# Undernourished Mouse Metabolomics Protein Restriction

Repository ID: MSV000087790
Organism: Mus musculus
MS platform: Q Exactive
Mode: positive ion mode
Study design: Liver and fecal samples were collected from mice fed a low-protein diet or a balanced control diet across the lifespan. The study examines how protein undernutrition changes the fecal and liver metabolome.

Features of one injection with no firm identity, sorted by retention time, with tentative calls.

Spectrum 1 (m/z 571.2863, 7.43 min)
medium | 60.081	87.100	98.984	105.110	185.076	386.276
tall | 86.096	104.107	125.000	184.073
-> Tentatively the lipid LPS 22:6 (C28H44NO9P, [M+H]+). What was isolated is the M+1 isotope of that ion.

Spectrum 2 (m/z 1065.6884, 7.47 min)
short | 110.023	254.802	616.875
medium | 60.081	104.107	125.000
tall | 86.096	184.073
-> Probably LPC 18:1, C26H52NO7P, as [2M+Na]+. Another ion of the same compound would help confirm this.
Fragment ions: 104.107 = C5H14NO+ | 86.096 = C5H12N+ | 60.081 = C3H10N+

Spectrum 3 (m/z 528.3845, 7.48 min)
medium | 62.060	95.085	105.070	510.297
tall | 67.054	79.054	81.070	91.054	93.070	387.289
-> Ion C27H51N4O6+, likely [M+H]+ of C27H50N4O6; structure open. What was isolated is the M+1 isotope of that ion.

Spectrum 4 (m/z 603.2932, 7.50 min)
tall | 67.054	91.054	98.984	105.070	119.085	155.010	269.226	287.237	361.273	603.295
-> Ion formula probably C29H48O11P+.
Fragment ions: 603.295 = C29H48O11P+ (precursor) | 361.273 = C23H37O3+ | 287.237 = C20H31O+ | 269.226 = C20H29+ | 155.010 = C3H8O5P+ | 119.085 = C9H11+ | 105.070 = C8H9+ | 98.984 = H4O4P+ | 91.054 = C7H7+ | 67.054 = C5H7+

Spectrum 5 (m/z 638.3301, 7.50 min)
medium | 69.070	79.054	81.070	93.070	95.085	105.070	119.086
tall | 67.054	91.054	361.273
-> Tentatively the lipid LPI 20:4 (C29H49O12P, [M+NH4]+).
Fragment ions: 361.273 = C23H37O3+ | 119.086 = C9H11+ | 105.070 = C8H9+ | 95.085 = C7H11+ | 93.070 = C7H9+ | 91.054 = C7H7+ | 81.070 = C6H9+ | 79.054 = C6H7+ | 69.070 = C5H9+ | 67.054 = C5H7+

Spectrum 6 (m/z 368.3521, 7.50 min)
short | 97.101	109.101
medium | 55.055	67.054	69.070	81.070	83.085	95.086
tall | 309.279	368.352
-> Tentatively the lipid FA 18:1 ester of choline (C23H46NO2, [M]+).
Fragment ions: 368.352 = C23H46NO2+ (precursor) | 309.279 = C20H37O2+ loss of C3H9N | 109.101 = C8H13+ | 97.101 = C7H13+ | 95.086 = C7H11+ | 83.085 = C6H11+ | 81.070 = C6H9+ | 69.070 = C5H9+ | 67.054 = C5H7+ | 55.055 = C4H7+

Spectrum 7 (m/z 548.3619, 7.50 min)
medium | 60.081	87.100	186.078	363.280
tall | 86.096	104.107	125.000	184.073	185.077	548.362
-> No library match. Formula: undetermined. Fragments with one fitting formula: 104.107 C5H14NO+, 86.096 C5H12N+, 60.081 C3H10N+. Commonly read as 104.107 (choline), though other structures fit.

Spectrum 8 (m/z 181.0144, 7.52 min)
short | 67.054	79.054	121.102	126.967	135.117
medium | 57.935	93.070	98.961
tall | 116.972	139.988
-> Reads as inorganic or metal-containing ion.
